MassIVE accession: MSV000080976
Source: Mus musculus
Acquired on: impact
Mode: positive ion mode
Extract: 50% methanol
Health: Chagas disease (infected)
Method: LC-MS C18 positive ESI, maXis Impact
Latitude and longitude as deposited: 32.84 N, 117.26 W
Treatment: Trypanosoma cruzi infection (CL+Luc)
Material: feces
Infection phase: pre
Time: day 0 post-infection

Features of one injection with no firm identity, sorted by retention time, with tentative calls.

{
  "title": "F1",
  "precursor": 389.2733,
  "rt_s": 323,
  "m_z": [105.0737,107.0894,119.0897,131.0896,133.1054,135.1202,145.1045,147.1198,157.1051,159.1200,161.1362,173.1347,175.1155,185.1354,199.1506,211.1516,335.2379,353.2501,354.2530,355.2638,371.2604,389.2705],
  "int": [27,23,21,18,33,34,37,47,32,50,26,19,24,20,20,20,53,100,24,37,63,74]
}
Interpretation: Composition C24H37O4+; not identified further. This scan alone may not settle the call.

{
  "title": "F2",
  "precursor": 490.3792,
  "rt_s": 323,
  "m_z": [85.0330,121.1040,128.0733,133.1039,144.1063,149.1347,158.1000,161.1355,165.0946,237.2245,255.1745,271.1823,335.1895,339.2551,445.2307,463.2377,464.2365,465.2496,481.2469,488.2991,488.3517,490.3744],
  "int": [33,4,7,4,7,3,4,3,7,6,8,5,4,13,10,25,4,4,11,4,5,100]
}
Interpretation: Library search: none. No formula scored well.

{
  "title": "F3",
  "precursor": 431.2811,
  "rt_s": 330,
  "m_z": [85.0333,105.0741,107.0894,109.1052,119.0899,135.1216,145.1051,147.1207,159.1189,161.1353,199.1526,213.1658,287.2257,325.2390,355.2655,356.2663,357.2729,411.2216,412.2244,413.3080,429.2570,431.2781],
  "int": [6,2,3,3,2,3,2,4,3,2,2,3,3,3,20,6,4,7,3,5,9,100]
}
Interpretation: Composition C24H40NaO5+; not identified further. This scan alone may not settle the call.

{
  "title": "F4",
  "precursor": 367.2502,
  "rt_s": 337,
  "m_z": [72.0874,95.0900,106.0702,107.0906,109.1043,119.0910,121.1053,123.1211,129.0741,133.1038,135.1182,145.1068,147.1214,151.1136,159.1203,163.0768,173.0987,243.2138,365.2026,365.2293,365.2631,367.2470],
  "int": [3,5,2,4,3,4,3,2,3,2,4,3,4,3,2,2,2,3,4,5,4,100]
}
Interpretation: Best ion formula, uncertain: C21H35O5+. The call may need more than this one scan.

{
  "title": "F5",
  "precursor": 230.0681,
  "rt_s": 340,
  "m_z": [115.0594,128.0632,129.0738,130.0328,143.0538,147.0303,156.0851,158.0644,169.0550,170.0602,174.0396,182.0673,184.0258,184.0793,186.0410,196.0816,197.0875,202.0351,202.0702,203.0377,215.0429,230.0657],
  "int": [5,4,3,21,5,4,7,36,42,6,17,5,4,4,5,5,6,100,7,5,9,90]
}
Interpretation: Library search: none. Tentative formulas, best first: C10H16NOS2+ (80% of fragment height).

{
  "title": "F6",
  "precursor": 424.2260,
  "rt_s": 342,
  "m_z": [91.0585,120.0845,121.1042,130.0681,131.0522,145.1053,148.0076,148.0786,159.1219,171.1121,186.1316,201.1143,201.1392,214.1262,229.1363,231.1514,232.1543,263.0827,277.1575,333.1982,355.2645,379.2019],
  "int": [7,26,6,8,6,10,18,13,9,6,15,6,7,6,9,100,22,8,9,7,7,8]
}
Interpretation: Best ion formula, uncertain: C24H30N3O4+. Class: Carboxylic acids and derivatives. This scan alone may not settle the call. (p = 0.84).
Fragment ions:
201.1143: C10H17O4+
201.1392: C13H17N2+
229.1363: C14H17N2O+
231.1514: C14H19N2O+
263.0827: C16H11N2O2+
277.1575: C15H21N2O3+
333.1982: C22H25N2O+ (loss of C2H5NO3)
379.2019: C23H27N2O3+ (loss of CH3NO)

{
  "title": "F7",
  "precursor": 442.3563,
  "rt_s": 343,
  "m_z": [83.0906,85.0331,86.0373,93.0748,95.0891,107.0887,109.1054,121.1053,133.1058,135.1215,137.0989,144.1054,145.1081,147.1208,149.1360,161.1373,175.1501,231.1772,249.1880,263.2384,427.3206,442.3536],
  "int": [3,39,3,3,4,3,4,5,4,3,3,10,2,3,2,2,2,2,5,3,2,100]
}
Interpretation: Best ion formula, uncertain: C25H48NO5+. This scan alone may not settle the call.

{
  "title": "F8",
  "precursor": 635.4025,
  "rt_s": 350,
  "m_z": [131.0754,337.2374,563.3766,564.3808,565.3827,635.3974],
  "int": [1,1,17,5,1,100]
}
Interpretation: Ion C30H60NaO12+, likely [M+Na]+ of C30H60O12; structure open. This ion alone may not settle the call. (p = 0.88).
Fragment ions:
563.3766: C27H56NaO10+ (loss of C3H4O2)
635.3974: precursor

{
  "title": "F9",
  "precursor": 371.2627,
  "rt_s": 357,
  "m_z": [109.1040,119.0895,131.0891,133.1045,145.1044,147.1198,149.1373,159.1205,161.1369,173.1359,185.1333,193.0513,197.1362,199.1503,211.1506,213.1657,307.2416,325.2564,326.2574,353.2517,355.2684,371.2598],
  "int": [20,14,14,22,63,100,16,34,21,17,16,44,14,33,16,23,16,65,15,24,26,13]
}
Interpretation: Best ion formula, uncertain: C24H35O3+. This scan alone may not settle the call. Much of the strong signal is not assigned to this ion.

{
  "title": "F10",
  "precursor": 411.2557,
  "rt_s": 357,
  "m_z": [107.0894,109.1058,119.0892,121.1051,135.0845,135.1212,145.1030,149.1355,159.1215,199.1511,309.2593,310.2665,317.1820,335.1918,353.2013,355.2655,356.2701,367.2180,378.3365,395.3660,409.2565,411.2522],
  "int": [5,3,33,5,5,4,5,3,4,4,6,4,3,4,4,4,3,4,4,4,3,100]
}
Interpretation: Best ion formula, uncertain: C24H36NaO4+. This scan alone may not settle the call.

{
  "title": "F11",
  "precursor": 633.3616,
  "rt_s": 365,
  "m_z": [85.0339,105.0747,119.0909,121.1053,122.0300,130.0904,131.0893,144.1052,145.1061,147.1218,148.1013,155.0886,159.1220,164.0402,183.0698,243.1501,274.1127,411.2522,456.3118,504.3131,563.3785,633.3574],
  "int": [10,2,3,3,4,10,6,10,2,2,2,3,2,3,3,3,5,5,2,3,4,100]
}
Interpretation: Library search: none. No formula scored well.

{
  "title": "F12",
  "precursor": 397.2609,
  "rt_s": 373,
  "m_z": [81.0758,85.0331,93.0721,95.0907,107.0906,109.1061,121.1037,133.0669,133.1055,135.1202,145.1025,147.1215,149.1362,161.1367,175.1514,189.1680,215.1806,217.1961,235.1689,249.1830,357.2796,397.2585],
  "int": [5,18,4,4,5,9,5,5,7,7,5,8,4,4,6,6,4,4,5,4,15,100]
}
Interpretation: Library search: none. No formula scored well. Mass differences fit C6H12O6 to 217.1961.

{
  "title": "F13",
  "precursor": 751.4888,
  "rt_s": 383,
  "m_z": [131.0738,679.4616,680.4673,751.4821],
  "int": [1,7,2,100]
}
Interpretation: Best ion formula, uncertain: C36H72NaO14+. This ion alone may not settle the call. (p = 0.76)

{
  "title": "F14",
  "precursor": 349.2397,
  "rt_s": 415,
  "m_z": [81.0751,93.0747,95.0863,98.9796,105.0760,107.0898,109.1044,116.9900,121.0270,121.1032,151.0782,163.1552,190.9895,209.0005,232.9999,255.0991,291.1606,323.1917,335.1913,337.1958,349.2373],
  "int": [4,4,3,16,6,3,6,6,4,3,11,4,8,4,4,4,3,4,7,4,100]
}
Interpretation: Best ion formula, uncertain: C21H33O4+. This scan alone may not settle the call.

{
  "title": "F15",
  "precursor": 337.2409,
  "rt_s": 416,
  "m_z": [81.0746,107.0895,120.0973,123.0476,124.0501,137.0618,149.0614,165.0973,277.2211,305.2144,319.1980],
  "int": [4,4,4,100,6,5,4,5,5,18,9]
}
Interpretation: Best ion formula, uncertain: C20H33O4+. Much of the strong signal is not assigned to this ion.

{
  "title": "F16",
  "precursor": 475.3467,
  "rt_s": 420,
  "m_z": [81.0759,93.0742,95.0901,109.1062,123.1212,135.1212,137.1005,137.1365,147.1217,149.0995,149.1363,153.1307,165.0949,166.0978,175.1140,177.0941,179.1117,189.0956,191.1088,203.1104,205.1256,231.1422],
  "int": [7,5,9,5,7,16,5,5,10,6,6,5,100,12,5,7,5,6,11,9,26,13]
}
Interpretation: Best ion formula, uncertain: C29H47O5+. This ion alone may not settle the call. Much of the strong signal is not assigned to this ion.

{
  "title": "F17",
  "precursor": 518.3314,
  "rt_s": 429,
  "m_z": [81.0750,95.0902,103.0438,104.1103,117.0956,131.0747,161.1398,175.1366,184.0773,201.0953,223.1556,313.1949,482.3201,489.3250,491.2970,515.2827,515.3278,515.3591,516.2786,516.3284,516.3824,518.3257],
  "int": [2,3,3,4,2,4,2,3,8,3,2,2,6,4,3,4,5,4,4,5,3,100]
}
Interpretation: Best ion formula, uncertain: C26H49NO7P+. This scan alone may not settle the call.

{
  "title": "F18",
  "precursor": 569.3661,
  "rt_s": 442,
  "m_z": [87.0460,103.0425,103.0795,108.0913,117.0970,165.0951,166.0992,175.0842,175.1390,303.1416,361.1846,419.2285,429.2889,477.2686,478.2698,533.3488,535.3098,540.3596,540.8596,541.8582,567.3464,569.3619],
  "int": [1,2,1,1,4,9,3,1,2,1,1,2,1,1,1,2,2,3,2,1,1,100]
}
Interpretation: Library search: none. No formula scored well. Mass differences fit 2 H2O to 533.3488.

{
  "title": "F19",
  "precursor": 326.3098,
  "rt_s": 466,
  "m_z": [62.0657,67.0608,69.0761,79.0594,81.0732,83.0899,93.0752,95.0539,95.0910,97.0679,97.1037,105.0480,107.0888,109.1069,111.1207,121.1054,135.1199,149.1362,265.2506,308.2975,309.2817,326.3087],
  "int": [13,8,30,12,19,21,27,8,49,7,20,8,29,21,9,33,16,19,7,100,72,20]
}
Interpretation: Best ion formula, uncertain: C20H40NO2+. Much of the strong signal is not assigned to this ion.

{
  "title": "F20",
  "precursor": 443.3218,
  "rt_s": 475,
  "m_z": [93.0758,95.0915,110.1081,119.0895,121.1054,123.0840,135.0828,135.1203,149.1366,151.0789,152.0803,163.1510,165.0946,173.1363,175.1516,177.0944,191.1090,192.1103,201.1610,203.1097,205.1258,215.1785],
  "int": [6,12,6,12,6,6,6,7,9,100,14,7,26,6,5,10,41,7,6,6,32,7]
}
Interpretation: Best ion formula, uncertain: C28H43O4+. This scan alone may not settle the call. Much of the strong signal is not assigned to this ion.

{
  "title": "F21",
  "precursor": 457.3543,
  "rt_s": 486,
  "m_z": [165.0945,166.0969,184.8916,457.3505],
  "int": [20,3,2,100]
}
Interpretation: Best ion formula, uncertain: C26H49O6+. This scan alone may not settle the call.

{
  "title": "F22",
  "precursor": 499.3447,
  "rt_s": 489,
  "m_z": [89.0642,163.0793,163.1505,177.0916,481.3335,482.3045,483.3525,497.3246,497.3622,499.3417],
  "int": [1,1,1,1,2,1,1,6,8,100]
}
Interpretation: Best ion formula, uncertain: C29H48NaO5+. This scan alone may not settle the call.
